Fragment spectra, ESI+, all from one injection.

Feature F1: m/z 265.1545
(72.082, 55),(73.085, 3),(84.082, 4),(86.097, 3),(103.055, 10) <C8H7+>,(107.049, 3),(120.081, 100) <C8H10N+>,(121.082, 6),(131.049, 6) <C9H7O+>,(166.086, 14) <C9H12NO2+ loss of C5H9NO>
Annotation: C14H21N2O3+; most likely C14H20N2O3 as [M+H]+. No structure assigned. Class: Carboxylic acids and derivatives. Retention 2.2 min.
Candidates for C14H20N2O3 [M+H]+, with the chance of each: Valylphenylalanine, CC(C)C(N)C(=O)NC(Cc1ccccc1)C(=O)O: 10%; other: 90%

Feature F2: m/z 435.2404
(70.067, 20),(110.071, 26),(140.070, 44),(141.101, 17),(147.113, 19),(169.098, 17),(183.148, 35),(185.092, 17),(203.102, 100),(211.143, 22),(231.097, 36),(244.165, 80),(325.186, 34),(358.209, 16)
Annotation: Likely magnesium adduct ion: MgC15H38N3O8Na+. Retention 2.3 min.

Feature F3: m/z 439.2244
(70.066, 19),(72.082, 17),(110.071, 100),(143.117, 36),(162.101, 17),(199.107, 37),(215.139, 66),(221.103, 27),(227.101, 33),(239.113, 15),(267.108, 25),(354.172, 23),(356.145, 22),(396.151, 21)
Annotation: Fragments with one fitting formula: 143.117 C7H15N2O+, 110.071 C5H8N3+. Often a marker: 110.071 (histidine immonium); isomers are possible. Retention 2.3 min.

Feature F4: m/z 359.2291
(83.063, 5),(84.045, 19) <C4H6NO+>,(86.097, 11) <C5H12N+>,(129.065, 8),(132.102, 14) <C6H14NO2+>,(138.091, 37) <C8H12NO+>,(155.118, 27) <C8H15N2O+>,(182.128, 82) <C9H16N3O+>,(183.113, 100) <C9H15N2O2+>,(184.113, 7),(200.138, 26),(210.124, 11) <C10H16N3O2+>,(228.135, 6),(341.217, 11) <C16H29N4O4+ loss of H2O>
Annotation: [M+H]+ of C16H30N4O5; a weak lead is Gln-Val-Leu, CC(C)CC(NC(=O)C(NC(=O)C(N)CCC(N)=O)C(C)C)C(=O)O or something close to it. Class: Carboxylic acids and derivatives. Retention 2.3 min.
Candidates for C16H30N4O5 [M+H]+, with the chance of each: Gln-Val-Leu, CC(C)CC(NC(=O)C(NC(=O)C(N)CCC(N)=O)C(C)C)C(=O)O: 37%; Gln-Val-Ile, CCC(C)C(NC(=O)C(NC(=O)C(N)CCC(N)=O)C(C)C)C(=O)O: 11%; other: 52%

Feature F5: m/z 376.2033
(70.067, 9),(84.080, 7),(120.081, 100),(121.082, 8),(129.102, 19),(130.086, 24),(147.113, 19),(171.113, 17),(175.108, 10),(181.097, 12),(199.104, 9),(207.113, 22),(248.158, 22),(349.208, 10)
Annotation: Fragments with one fitting formula: 171.113 C8H15N2O2+, 147.113 C6H15N2O2+, 130.086 C6H12NO2+, 129.102 C6H13N2O+, 120.081 C8H10N+, 84.080 C5H10N+. Often a marker: 120.081 (phenylalanine immonium); isomers are possible. Retention 2.3 min.

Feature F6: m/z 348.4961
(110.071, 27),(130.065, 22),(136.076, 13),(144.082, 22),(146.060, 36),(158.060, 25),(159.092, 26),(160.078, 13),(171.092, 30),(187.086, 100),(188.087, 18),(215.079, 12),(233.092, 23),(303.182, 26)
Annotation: Fragments with one fitting formula: 136.076 C8H10NO+, 130.065 C9H8N+, 110.071 C5H8N3+. Often a marker: 130.065 (indole methylene), 110.071 (histidine immonium); isomers are possible. Retention 2.4 min.

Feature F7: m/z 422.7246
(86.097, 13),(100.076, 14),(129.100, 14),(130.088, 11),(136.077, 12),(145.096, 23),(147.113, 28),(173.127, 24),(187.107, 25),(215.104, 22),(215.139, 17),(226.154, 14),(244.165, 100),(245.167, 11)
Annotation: Fragments with one fitting formula: 100.076 C5H10NO+. Retention 2.4 min.

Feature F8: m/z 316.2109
(72.081, 10) <C4H10N+>,(81.071, 18),(84.081, 11) <C5H10N+>,(86.096, 7) <C5H12N+>,(102.091, 100) <C5H12NO+>,(110.071, 8),(114.092, 17),(115.040, 14) <C5H7O3+>,(123.117, 44) <C9H15+>,(128.107, 11) <C7H14NO+>,(159.113, 80),(241.129, 11),(258.155, 9),(316.210, 17) <precursor>
Annotation: C16H30NO5+; most likely C16H29NO5 as [M+H]+. No structure assigned. A better scan would help confirm this. Retention 2.4 min.
Candidates for C16H29NO5 [M+H]+, with the chance of each: COC(=O)CCC(=O)OCCN1C(C)(C)CC(O)CC1(C)C: 9%; CC1(C)CC(OC(=O)CCCC(=O)O)CC(C)(C)N1CCO (in silico): 3%; other: 88%

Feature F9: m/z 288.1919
(72.082, 29),(84.079, 5),(86.097, 11) <C5H12N+>,(129.102, 100) <C6H13N2O+>,(130.106, 5),(130.999, 3),(132.103, 6),(147.115, 3),(149.008, 4),(157.099, 5),(244.164, 3)
Annotation: C13H26N3O4+; most likely C13H25N3O4 as [M+H]+. No structure assigned. A better scan would help confirm this. Retention 2.5 min.
Candidates for C13H25N3O4 [M+H]+, with the chance of each: Gly-Val-Leu, CC(C)CC(NC(=O)C(NC(=O)CN)C(C)C)C(=O)O: 8%; Gly-Val-Ile, CCC(C)C(NC(=O)C(NC(=O)CN)C(C)C)C(=O)O: 5%; Gly-Ile-Val, CCC(C)C(NC(=O)CN)C(=O)NC(C(=O)O)C(C)C: 4%; other: 83%

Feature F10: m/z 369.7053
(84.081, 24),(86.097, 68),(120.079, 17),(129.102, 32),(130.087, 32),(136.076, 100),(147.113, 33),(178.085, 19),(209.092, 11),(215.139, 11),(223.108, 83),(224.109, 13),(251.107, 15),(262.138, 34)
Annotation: Fragments with one fitting formula: 147.113 C6H15N2O2+, 136.076 C8H10NO+, 130.087 C6H12NO2+, 84.081 C5H10N+. Often a marker: 136.076 (tyrosine immonium), 84.081 (lysine or pipecolate immonium); isomers are possible. Retention 2.5 min.

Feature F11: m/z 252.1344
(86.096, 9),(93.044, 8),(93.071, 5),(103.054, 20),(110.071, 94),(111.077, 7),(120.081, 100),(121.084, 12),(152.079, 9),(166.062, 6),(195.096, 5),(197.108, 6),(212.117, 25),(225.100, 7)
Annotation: Ranked ion formulas (unconfirmed): C12H18N3O3+, score 0.53. Assuming C12H18N3O3+: fragments: 120.081 C8H10N+, 110.071 C5H8N3+, 103.054 C8H7+, 93.044 C5H5N2+, 86.096 C5H12N+. Retention 2.5 min.

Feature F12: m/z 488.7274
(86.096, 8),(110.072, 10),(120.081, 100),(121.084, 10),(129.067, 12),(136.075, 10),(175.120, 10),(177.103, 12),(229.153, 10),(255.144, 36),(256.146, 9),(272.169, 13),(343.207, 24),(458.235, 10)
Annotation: Fragments with one fitting formula: 120.081 C8H10N+, 86.096 C5H12N+. Often a marker: 120.081 (phenylalanine immonium); isomers are possible. Retention 2.5 min.

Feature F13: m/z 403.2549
(72.082, 14),(86.098, 32),(128.106, 20),(159.090, 11),(169.134, 10) <C9H17N2O+>,(172.071, 11) <C6H10N3O3+>,(173.127, 33),(183.112, 35) <C9H15N2O2+>,(187.144, 100) <C9H19N2O2+>,(188.146, 15),(197.128, 15) <C10H17N2O2+>,(201.123, 18) <C9H17N2O3+>,(203.140, 25),(215.138, 18)
Annotation: C18H35N4O6+; most likely C18H34N4O6 as [M+H]+. No structure assigned. Retention 2.5 min.

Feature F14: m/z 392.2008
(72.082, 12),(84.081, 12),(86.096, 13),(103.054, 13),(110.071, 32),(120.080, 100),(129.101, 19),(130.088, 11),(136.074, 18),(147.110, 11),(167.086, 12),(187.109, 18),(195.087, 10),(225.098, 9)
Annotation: Fragments with one fitting formula: 120.080 C8H10N+, 110.071 C5H8N3+, 103.054 C8H7+, 86.096 C5H12N+, 84.081 C5H10N+. Often a marker: 120.080 (phenylalanine immonium), 110.071 (histidine immonium); isomers are possible. Retention 2.6 min.

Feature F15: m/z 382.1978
(86.097, 25) <C5H12N+>,(110.072, 4),(119.047, 3),(120.081, 5) <C8H10N+>,(123.044, 4),(128.106, 7) <C7H14NO+>,(129.106, 5),(136.074, 23),(147.044, 2),(165.055, 13) <C9H9O3+>,(173.128, 100) <C8H17N2O2+>,(174.130, 8),(182.080, 7),(201.122, 4)
Annotation: C18H28N3O6+; most likely C18H27N3O6 as [M+H]+. No structure assigned. Class: Polypeptides. Retention 2.6 min.
Candidates for C18H27N3O6 [M+H]+, with the chance of each: Ser-Leu-Tyr, CC(C)CC(NC(=O)C(N)CO)C(=O)NC(Cc1ccc(O)cc1)C(=O)O: 30%; Ser-Ile-Tyr, CCC(C)C(NC(=O)C(N)CO)C(=O)NC(Cc1ccc(O)cc1)C(=O)O: 12%; other: 58%

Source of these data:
Source: Mus musculus
Mass spectrometer: impact
Method: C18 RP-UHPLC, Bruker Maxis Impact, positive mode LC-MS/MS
Keywords: GNPS, Metabolomics, mus musculus
